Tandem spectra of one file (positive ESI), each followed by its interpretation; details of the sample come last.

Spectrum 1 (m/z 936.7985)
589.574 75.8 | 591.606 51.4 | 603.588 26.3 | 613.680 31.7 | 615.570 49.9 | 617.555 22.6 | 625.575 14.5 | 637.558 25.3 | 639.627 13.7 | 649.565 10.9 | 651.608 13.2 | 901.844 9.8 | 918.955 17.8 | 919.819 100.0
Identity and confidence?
Ion formula probably C60H106NO6+. Elutes at 1665 s.

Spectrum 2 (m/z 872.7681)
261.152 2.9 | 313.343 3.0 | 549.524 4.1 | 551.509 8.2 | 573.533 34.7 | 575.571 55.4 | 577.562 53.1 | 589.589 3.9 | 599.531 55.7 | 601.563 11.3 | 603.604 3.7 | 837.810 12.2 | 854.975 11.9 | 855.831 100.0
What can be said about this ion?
Ion formula probably C55H102NO6+. Elutes at 1666 s.

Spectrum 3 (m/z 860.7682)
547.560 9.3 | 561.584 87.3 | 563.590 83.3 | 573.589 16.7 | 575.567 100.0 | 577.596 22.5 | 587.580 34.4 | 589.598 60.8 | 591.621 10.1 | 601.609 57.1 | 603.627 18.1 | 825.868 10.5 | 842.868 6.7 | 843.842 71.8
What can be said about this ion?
Ion formula probably C54H102NO6+. This scan alone may not settle the call. Elutes at 1666 s.

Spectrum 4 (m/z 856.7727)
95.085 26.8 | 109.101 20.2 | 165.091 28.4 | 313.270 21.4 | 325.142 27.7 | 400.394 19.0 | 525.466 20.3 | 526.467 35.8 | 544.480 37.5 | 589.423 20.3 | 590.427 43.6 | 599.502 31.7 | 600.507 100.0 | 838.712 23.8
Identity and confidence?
Ion formula probably C55H102NO5+. This scan alone may not settle the call. Elutes at 1666 s.

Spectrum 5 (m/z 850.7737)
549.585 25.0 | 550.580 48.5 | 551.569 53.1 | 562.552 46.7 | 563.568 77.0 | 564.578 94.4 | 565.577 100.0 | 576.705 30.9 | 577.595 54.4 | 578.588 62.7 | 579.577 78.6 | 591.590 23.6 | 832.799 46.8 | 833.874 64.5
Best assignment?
Ion formula probably C53H102NO6+. What was isolated is the M+2 isotope of that ion. Elutes at 1669 s.

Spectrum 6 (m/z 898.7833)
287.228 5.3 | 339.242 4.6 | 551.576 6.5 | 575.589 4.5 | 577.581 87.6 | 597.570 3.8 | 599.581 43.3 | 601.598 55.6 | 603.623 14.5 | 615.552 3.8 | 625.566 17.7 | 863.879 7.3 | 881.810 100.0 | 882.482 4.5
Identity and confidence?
Ion formula probably C57H104NO6+. Elutes at 1670 s.

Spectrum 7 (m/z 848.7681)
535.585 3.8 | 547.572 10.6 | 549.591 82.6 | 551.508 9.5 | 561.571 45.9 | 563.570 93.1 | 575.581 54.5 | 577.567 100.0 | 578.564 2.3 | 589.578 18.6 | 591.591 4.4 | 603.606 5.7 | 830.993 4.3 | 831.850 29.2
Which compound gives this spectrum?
Ion formula probably C53H102NO6+. Elutes at 1670 s.

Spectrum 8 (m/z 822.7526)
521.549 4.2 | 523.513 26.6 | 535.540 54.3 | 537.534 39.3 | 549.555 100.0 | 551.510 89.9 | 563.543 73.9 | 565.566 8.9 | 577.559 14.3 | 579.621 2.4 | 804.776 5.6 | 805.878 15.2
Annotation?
Ion formula probably C51H100NO6+. Elutes at 1670 s.

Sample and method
Source given for the study: soil microbial community
Mass spectrometer: LTQ Orbitrap Velos Pro
Material: arid grassland soil
Time: 10 min after wet-up
Method: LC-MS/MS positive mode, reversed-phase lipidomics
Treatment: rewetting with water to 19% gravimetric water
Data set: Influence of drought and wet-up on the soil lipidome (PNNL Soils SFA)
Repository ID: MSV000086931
